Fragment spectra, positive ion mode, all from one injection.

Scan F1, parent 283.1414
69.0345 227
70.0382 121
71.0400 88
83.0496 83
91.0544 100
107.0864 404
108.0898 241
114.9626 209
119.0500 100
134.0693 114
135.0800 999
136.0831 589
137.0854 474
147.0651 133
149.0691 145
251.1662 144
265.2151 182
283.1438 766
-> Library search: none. No formula scored well. By mass alone: 107.0864 C8H11+, 91.0544 C7H7+, 83.0496 C5H7O+, 69.0345 C4H5O+. RT = 40 s

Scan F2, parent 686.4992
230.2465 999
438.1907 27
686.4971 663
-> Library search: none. Candidate ion formulas, none certain: C41H68NO7+ 0.51. If right, neutral C41H67NO7, [M+H]+. RT = 62 s

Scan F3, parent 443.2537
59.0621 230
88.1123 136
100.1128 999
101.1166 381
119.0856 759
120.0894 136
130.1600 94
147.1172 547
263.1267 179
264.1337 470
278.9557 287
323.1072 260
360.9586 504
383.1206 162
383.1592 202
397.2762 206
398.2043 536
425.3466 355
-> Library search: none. No formula scored well. By mass alone: 147.1172 C11H15+, 130.1600 C8H20N+, 119.0856 C9H11+, 100.1128 C6H14N+, 88.1123 C5H14N+. RT = 64 s

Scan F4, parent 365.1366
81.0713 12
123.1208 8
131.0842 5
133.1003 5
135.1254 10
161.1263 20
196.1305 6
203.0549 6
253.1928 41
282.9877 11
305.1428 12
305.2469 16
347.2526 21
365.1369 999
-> Tentative composition C20H22NaO5+. This ion alone may not settle the call. RT = 66 s

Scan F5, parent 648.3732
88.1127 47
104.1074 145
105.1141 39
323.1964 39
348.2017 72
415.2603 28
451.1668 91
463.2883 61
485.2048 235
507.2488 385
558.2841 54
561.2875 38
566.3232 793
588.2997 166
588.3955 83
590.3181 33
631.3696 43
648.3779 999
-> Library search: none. No formula scored well. By mass alone: 104.1074 C5H14NO+, 88.1127 C5H14N+. Possible markers: 104.1074 (choline). RT = 86 s

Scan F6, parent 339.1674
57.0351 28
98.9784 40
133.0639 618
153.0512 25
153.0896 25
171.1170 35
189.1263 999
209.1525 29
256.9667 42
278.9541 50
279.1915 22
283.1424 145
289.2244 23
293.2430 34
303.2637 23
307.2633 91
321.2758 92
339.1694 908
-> Tentative composition C18H24N2NaO3+. Confidence 0.54. RT = 90 s.
Peak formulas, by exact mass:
133.0639: C9H9O+
339.1694: precursor

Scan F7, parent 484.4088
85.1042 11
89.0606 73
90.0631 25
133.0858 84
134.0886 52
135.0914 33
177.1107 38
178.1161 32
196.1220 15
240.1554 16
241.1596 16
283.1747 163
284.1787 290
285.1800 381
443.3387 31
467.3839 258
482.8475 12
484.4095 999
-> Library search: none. No formula scored well. Mass differences fit NH3 to 467.3839. By mass alone: 135.0914 C8H11N2+, 89.0606 C4H9O2+. Possible markers: 89.0606 (polyethylene glycol unit). RT = 126 s

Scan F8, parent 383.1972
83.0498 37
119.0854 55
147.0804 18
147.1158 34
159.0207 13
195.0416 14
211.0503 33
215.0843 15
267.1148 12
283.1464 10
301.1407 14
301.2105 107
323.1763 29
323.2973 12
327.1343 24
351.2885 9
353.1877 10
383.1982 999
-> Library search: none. No formula scored well. Mass differences fit C4H8 to 327.1343, C2H4O2 to 323.1763. By mass alone: 119.0854 C9H11+, 83.0498 C5H7O+. RT = 136 s

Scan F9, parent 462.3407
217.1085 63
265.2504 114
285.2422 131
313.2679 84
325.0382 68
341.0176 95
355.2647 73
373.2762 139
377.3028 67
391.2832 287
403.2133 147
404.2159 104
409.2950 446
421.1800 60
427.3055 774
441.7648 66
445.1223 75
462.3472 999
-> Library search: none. Candidate ion formulas, none certain: C24H48NO7+ 0.29. Mass differences fit H2O + NH3 to 427.3055. RT = 141 s

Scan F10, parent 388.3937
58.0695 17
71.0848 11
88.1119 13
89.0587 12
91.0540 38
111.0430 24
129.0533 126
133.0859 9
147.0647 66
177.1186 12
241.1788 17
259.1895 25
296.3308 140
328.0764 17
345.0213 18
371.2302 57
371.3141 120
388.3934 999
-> Likely N-Benzyldimethylstearyl ammonium, CCCCCCCCCCCCCCCCCC[N+](C)(C)Cc1ccccc1 or a close isomer (C27H50N, [M]+). RT = 220 s

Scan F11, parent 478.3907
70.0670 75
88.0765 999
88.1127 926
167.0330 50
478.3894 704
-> Tentative composition C29H52NO4+. This scan alone may not settle the call. Confidence 0.71. RT = 333 s.
Peak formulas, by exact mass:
88.0765: C4H10NO+
88.1127: C5H14N+
167.0330: C8H7O4+
478.3894: precursor

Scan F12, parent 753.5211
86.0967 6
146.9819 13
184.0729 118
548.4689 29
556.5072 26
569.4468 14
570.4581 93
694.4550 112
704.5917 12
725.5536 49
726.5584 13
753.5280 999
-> Tentative composition C40H76NNaO8P+. What was isolated is the M+1 isotope of that ion. Confidence 0.53. RT = 351 s

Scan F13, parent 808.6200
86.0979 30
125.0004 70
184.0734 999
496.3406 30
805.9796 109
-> Tentative composition C47H87NO7P+. Confidence 0.87. RT = 387 s.
Peak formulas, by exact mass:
125.0004: C2H6O4P+
184.0734: C5H15NO4P+

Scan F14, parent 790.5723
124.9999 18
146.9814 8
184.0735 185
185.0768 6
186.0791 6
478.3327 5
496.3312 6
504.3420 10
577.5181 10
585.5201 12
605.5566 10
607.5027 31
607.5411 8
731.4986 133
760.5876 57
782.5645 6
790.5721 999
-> Likely the lipid PC O-38:7 (C46H80NO7P, [M+H]+). Confidence 0.80. RT = 410 s.
Peak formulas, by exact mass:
124.9999: C2H6O4P+
184.0735: C5H15NO4P+
504.3420: C26H51NO6P+
577.5181: C37H69O4+
731.4986: C43H72O7P+
790.5721: precursor

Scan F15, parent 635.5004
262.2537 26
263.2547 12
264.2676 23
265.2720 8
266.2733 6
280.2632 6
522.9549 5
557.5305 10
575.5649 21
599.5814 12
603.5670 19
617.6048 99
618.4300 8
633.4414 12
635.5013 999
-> Composition C37H72KO5+; not identified further. This ion alone may not settle the call. RT = 503 s

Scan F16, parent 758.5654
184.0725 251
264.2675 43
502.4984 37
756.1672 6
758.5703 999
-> Likely formula C42H80NO8P ([M+H]+, ion C42H81NO8P+). Confidence 0.88. RT = 575 s.
Peak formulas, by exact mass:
184.0725: C5H15NO4P+
264.2675: C18H34N+
502.4984: C34H64NO+
758.5703: precursor

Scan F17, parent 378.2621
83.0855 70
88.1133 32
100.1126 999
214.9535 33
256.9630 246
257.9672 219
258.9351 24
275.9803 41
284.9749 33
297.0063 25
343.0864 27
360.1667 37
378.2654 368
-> Likely formula C22H35NO4 ([M+H]+, ion C22H36NO4+). Class: Benzene and substituted derivatives. Confidence 0.84. RT = 579 s.
Ranked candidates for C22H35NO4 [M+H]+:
17% CCCCCCCCOC(=O)c1ccccc1C(=O)OCCN(CC)CC
83% something else
Peak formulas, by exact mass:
83.0855: C6H11+
100.1126: C6H14N+
378.2654: precursor

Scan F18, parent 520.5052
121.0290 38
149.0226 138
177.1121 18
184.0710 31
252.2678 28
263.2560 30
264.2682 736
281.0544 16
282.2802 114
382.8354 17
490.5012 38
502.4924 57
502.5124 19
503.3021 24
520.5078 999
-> Tentatively the lipid Cer 34:1;O2 (C34H67NO3, [M+H-H2O]+). Confidence 0.51. RT = 586 s.
Peak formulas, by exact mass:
264.2682: C18H34N+
282.2802: C18H36NO+
490.5012: C33H64NO+
520.5078: precursor

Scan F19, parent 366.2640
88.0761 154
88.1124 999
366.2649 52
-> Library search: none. Candidate ion formulas, none certain: C21H36NO4+ 0.71. If C21H36NO4+: assigned ions: 88.1124 C5H14N+, 88.0761 C4H10NO+. RT = 588 s

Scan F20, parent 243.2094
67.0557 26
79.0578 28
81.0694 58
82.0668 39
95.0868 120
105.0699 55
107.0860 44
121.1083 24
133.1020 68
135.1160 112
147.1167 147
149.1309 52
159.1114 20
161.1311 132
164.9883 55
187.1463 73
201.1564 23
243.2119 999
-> Tentative composition C18H27+. This spectrum alone may not be enough to confirm it. RT = 618 s

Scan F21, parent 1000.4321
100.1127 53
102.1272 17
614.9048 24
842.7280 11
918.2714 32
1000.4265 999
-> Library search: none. No formula scored well. By mass alone: 102.1272 C6H16N+, 100.1127 C6H14N+. RT = 628 s

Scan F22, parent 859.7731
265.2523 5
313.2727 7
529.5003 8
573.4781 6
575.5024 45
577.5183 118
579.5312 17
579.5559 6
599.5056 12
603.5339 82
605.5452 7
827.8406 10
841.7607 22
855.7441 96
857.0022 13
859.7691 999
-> Likely formula C55H102O6 ([M+H]+, ion C55H103O6+). Confidence 0.87. RT = 637 s.
Peak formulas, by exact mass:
265.2523: C18H33O+
313.2727: C19H37O3+
529.5003: C36H65O2+
575.5024: C37H67O4+
577.5183: C37H69O4+
579.5312: C37H71O4+
603.5339: C39H71O4+
841.7607: C55H101O5+
859.7691: precursor

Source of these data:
Sample origin: Ovis aries
Study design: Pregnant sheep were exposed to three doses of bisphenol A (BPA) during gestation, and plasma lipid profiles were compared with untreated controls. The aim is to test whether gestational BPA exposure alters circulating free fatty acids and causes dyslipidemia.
Dose: medium
Material: plasma
Treatment: gestational BPA
Dataset: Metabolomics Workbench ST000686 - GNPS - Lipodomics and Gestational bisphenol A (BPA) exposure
